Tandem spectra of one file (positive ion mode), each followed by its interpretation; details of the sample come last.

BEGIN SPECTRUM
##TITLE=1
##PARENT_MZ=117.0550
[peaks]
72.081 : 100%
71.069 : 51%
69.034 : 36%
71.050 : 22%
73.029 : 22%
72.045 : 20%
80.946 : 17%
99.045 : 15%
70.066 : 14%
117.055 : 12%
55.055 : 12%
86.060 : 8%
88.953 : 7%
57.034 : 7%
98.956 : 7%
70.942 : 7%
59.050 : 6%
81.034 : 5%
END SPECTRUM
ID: Mass differences fit H2O to 99.045, CH2O2 to 71.050. Small ions: 99.045 C5H7O2+, 73.029 C3H5O2+, 72.045 C3H6NO+, 71.050 C4H7O+, 69.034 C4H5O+, 57.034 C3H5O+. RT 2.2 min.

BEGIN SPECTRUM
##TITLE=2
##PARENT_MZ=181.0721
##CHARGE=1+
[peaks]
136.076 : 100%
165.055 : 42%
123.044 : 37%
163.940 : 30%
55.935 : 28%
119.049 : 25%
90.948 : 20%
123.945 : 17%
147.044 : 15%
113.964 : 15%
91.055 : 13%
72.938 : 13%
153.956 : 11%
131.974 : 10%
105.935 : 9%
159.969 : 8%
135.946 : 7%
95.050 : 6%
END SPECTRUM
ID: Ion formula probably C7H9N4O2+. This ion alone may not settle the call. RT 2.2 min.

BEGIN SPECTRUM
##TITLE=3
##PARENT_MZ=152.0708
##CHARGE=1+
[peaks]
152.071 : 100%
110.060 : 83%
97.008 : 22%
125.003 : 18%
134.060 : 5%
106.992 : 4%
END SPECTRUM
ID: Tentatively Acetaminophen, CC(=O)Nc1ccc(O)cc1 (C8H9NO2, [M+H]+). RT 2.3 min.
Ranked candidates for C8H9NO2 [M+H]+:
Acetaminophen, CC(=O)Nc1ccc(O)cc1 (0.70)
not listed (0.30)

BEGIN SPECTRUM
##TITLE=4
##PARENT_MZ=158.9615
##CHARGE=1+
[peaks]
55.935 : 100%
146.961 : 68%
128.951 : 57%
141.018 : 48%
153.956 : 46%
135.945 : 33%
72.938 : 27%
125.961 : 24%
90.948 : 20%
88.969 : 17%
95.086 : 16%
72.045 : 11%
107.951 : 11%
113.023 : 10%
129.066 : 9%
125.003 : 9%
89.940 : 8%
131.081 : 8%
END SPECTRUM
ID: Probably not a sample metabolite as such: iron adduct ion, FeC3H5NO3+. RT 2.2 min.

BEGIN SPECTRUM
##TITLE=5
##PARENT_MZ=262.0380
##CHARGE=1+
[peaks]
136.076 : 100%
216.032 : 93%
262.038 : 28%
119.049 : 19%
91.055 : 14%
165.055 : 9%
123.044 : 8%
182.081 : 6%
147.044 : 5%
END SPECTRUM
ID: [M+H]+ of C9H11NO6S, probably tyrosine O-sulfate, NC(Cc1ccc(OS(=O)(=O)O)cc1)C(=O)O. Class: Carboxylic acids and derivatives. RT 2.2 min.
Ranked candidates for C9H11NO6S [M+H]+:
tyrosine O-sulfate, NC(Cc1ccc(OS(=O)(=O)O)cc1)C(=O)O (0.77)
not listed (0.23)

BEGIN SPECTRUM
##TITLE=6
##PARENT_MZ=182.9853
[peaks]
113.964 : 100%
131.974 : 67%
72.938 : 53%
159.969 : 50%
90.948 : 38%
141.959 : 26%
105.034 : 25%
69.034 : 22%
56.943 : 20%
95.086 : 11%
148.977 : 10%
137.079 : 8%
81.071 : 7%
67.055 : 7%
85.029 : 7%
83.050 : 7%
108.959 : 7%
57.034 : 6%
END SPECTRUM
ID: Reads as inorganic or metal-containing ion. This scan alone may not settle the call. RT 2.3 min.

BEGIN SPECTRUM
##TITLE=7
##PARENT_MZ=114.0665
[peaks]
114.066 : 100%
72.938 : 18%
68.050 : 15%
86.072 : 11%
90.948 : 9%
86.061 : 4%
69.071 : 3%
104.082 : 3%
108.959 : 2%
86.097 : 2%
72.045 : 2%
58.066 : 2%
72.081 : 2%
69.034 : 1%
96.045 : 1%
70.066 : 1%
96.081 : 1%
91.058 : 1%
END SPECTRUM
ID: Ion formula probably C4H8N3O+. RT 2.2 min.

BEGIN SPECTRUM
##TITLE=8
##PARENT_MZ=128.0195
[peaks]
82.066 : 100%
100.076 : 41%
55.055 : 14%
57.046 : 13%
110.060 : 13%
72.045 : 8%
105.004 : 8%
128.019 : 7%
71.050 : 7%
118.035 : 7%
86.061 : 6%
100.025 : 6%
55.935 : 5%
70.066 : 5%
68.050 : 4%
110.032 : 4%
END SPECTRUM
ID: No confident match or formula. RT 2.2 min.

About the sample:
Organism: Homo sapiens
Study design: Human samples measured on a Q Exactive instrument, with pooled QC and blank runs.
Method: Q Exactive
Study: data grenoble-08-06-2020-blabla
